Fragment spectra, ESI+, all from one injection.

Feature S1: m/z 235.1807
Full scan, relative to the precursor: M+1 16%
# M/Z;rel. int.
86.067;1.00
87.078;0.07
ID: Best ion formula, uncertain: C14H23N2O+. Much of the strong signal is not assigned to this ion. It comes off at 3335 s. Energy setting: 35.

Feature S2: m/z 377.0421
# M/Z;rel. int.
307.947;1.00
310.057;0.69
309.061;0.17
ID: Likely inorganic or metal-containing ion. A better scan would help confirm this. It comes off at 3330 s. Energy setting: 35.

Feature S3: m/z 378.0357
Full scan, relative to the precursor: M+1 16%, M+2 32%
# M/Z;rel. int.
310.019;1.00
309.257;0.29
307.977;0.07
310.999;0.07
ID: Likely inorganic or metal-containing ion. A better scan would help confirm this. It comes off at 3342 s. Energy setting: 35.

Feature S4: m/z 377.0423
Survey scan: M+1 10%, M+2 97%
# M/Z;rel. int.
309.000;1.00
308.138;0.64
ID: Likely inorganic or metal-containing ion. A better scan would help confirm this. It comes off at 3327 s. Energy setting: 35.

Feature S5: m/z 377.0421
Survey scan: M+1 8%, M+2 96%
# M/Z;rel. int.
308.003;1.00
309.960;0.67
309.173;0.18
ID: Likely inorganic or metal-containing ion. A better scan would help confirm this. It comes off at 3322 s. Energy setting: 35.

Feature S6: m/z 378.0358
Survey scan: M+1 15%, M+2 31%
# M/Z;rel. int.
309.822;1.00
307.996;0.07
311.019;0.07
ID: Likely inorganic or metal-containing ion. A better scan would help confirm this. It comes off at 3324 s. Energy setting: 35.

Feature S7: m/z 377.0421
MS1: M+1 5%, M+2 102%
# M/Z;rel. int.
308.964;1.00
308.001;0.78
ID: Likely inorganic or metal-containing ion. A better scan would help confirm this. It comes off at 3334 s. Energy setting: 35.

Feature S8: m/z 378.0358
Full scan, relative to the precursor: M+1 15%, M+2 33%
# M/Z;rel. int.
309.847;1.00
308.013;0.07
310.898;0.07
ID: Likely inorganic or metal-containing ion. A better scan would help confirm this. It comes off at 3328 s. Energy setting: 35.

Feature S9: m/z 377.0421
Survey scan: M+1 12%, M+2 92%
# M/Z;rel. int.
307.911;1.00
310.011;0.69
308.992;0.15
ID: Likely inorganic or metal-containing ion. A better scan would help confirm this. It comes off at 3343 s. Energy setting: 35.

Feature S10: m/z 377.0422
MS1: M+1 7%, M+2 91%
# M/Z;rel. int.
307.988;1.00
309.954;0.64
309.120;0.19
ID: Likely inorganic or metal-containing ion. A better scan would help confirm this. It comes off at 3341 s. Energy setting: 35.

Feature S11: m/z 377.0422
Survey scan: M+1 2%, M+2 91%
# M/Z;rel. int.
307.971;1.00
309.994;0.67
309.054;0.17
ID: Likely inorganic or metal-containing ion. A better scan would help confirm this. It comes off at 3325 s. Energy setting: 35.

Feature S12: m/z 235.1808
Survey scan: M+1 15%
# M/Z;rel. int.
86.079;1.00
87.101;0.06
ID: Best ion formula, uncertain: C14H23N2O+. Much of the strong signal is not assigned to this ion. It comes off at 3321 s. Energy setting: 35.

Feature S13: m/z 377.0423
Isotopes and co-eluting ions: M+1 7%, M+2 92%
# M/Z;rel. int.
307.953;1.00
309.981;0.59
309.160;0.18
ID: Likely inorganic or metal-containing ion. It comes off at 3329 s. Energy setting: 35.

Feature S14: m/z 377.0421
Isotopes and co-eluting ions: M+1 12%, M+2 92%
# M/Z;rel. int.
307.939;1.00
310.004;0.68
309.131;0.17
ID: Likely inorganic or metal-containing ion. A better scan would help confirm this. It comes off at 3338 s. Energy setting: 35.

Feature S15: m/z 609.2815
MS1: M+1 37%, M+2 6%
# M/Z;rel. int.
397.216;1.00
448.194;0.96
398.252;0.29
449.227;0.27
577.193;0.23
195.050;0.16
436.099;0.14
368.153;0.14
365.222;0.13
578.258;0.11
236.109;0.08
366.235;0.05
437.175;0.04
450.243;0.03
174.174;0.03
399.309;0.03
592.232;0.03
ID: Tentatively Reserpine, COC(=O)C1C2CC3c4[nH]c5cc(OC)ccc5c4CCN3CC2CC(OC(=O)c2cc(OC)c(OC)c(OC)c2)C1OC (C33H40N2O9, [M+H]+). It comes off at 3345 s. Energy setting: 35.
Ranked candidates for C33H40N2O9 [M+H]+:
Reserpine, COC(=O)C1C2CC3c4[nH]c5cc(OC)ccc5c4CCN3CC2CC(OC(=O)c2cc(OC)c(OC)c(OC)c2)C1OC, p=0.56
Methoserpidine, COC(=O)C1C2CC3c4[nH]c5ccc(OC)cc5c4CCN3CC2CC(OC(=O)c2cc(OC)c(OC)c(OC)c2)C1OC, p=0.14
not listed, p=0.30
Peak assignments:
195.050 C6H11O7+
236.109 C16H14NO+
365.222 C23H29N2O2+
436.099 C23H18NO8+

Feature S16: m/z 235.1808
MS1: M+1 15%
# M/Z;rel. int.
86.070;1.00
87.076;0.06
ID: Best ion formula, uncertain: C14H23N2O+. Much of the strong signal is not assigned to this ion. It comes off at 3330 s. Energy setting: 35.

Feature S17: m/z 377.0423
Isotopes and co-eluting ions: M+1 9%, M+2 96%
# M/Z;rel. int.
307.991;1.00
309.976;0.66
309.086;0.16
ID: Likely inorganic or metal-containing ion. A better scan would help confirm this. It comes off at 3323 s. Energy setting: 35.

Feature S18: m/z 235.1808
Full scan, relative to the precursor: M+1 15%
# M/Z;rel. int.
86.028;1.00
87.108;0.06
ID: Best ion formula, uncertain: C14H23N2O+. Much of the strong signal is not assigned to this ion. It comes off at 3326 s. Energy setting: 35.

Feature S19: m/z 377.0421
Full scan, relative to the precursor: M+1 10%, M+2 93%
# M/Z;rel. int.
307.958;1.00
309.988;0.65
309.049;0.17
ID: Likely inorganic or metal-containing ion. It comes off at 3332 s. Energy setting: 35.

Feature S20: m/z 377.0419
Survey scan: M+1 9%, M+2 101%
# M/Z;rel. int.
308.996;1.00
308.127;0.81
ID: Likely inorganic or metal-containing ion. A better scan would help confirm this. It comes off at 3320 s. Energy setting: 35.

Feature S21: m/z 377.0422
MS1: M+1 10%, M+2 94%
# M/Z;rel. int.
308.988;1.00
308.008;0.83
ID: Likely inorganic or metal-containing ion. A better scan would help confirm this. It comes off at 3345 s. Energy setting: 35.

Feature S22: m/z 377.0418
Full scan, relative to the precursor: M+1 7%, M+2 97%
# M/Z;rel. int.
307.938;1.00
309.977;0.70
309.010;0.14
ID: Likely inorganic or metal-containing ion. A better scan would help confirm this. It comes off at 3347 s. Energy setting: 35.

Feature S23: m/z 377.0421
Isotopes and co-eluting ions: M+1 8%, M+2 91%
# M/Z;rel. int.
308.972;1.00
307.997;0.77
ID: Likely inorganic or metal-containing ion. A better scan would help confirm this. It comes off at 3336 s. Energy setting: 35.

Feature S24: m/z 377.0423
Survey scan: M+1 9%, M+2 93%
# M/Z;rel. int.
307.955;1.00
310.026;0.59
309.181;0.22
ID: Likely inorganic or metal-containing ion. A better scan would help confirm this. It comes off at 3340 s. Energy setting: 35.

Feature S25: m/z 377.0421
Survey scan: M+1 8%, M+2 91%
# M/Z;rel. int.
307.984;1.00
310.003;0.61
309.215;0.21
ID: Likely inorganic or metal-containing ion. A better scan would help confirm this. It comes off at 3318 s. Energy setting: 35.

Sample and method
Listed for the study as a whole: Jatropha curcas, blank sample
Acquired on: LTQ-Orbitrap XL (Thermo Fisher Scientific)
Sample: tissue: fruit; dev stage: stage 3; organism: Jatropha curcas
Data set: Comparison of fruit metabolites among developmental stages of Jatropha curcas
